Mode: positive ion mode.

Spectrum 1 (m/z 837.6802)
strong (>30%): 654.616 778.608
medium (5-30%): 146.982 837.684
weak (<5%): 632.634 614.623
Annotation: Probably SM 42:1;O2, C47H95N2O6P, as [M+Na]+. Elutes at 24.3 min.
Peak assignments: 837.684: precursor; 778.608: C44H86NNaO6P+ loss of C3H9N; 146.982: C2H5NaO4P+

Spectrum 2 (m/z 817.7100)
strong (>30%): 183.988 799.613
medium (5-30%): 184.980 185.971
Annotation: Tentative composition C47H98N2O6P+. A better scan would help confirm this. Elutes at 24.3 min.

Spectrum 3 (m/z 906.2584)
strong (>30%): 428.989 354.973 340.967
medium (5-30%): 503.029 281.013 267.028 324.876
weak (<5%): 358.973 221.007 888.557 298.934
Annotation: Likely siloxane background ion. A better scan would help confirm this. Elutes at 24.1 min.

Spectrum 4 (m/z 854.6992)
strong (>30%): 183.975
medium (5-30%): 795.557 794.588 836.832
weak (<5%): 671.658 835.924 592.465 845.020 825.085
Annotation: Tentative composition C50H97NO7P+. A better scan would help confirm this. Elutes at 24.1 min.

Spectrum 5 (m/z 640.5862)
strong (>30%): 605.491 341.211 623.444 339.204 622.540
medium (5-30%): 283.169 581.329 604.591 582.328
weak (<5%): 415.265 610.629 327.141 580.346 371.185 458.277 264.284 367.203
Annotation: Tentative composition C39H78NO5+. Much of the strong signal is not assigned to this ion. Elutes at 24.3 min.

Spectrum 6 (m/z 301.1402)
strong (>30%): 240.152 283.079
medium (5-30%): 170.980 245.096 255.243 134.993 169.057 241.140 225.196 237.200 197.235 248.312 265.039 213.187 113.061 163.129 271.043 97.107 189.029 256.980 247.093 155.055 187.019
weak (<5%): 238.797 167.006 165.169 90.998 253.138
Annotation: Composition C16H22NaO4+; not identified further. This ion alone may not settle the call. Elutes at 24.1 min.

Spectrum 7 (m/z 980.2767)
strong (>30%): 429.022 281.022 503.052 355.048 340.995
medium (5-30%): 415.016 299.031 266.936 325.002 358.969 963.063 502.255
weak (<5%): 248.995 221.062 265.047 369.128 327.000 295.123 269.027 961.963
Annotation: Ion C45H51NNaO22+, likely [M+Na]+ of C45H51NO22; structure open. A better scan would help confirm this. Elutes at 24.7 min.
Peak assignments: 415.016: C15H11O14+; 358.969: C6H8NaO16+; 355.048: C9H16NaO13+; 340.995: C7H10NaO14+; 325.002: C7H10NaO13+

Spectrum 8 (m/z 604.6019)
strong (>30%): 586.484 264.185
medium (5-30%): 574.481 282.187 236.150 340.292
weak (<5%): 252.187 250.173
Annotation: Composition C40H78NO2+; not identified further. A better scan would help confirm this. Much of the strong signal is not assigned to this ion. Elutes at 24.4 min.

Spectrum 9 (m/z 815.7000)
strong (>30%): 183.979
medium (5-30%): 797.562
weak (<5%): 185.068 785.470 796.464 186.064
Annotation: Tentative composition C47H96N2O6P+. A better scan would help confirm this. Elutes at 23.7 min.

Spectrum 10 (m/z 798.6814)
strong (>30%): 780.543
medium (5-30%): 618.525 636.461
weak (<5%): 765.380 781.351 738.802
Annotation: Composition C47H92NO8+; not identified further. A better scan would help confirm this. Elutes at 24.0 min.

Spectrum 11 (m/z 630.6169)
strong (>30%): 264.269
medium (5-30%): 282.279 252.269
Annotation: A weak lead: Cer 42:2;O2, C42H81NO3, [M+H-H2O]+. Elutes at 24.4 min.
Peak assignments: 282.279: C18H36NO+; 264.269: C18H34N+; 252.269: C17H34N+

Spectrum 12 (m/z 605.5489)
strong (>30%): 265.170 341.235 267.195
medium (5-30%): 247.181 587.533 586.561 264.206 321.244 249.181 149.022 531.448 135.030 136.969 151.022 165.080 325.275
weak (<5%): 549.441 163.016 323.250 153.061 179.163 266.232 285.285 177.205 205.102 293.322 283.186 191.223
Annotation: Composition C39H73O4+; not identified further. A better scan would help confirm this. Much of the strong signal is not assigned to this ion. Elutes at 24.2 min.

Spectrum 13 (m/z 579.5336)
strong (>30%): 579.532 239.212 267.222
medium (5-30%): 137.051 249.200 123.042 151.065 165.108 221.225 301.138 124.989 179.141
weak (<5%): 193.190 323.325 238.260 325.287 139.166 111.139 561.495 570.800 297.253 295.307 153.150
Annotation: Composition C37H71O4+; not identified further. A better scan would help confirm this. Much of the strong signal is not assigned to this ion. Elutes at 24.1 min.

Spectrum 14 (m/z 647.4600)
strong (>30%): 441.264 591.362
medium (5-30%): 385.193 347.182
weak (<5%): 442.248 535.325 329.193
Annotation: Tentative composition C42H64O3P+. A better scan would help confirm this. Much of the strong signal is not assigned to this ion. Elutes at 24.6 min.

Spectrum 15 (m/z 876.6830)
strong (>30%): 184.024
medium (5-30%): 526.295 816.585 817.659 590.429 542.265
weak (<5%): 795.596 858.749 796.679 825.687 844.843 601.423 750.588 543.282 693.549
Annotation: Tentative composition C52H95NO7P+. A better scan would help confirm this. Elutes at 23.7 min.

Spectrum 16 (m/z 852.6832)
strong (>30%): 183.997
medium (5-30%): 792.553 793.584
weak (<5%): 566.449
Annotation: Tentative composition C50H95NO7P+. A better scan would help confirm this. Much of the strong signal is not assigned to this ion. Elutes at 23.9 min.

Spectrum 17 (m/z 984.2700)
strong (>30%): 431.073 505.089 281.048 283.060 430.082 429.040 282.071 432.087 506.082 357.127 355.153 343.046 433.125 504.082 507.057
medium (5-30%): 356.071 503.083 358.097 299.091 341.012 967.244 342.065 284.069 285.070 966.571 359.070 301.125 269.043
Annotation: Likely siloxane background ion. A better scan would help confirm this. Elutes at 24.5 min.

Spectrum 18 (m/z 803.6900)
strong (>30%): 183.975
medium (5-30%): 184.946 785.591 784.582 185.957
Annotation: Tentative composition C46H94N2O6P+. What was isolated is the M+2 isotope of that ion. Elutes at 23.9 min.

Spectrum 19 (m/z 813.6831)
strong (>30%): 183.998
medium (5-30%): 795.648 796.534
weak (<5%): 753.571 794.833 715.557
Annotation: Composition C47H94N2O6P+; not identified further. A better scan would help confirm this. Elutes at 23.9 min.

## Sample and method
Instrument: LTQ Velos ETD
Sample: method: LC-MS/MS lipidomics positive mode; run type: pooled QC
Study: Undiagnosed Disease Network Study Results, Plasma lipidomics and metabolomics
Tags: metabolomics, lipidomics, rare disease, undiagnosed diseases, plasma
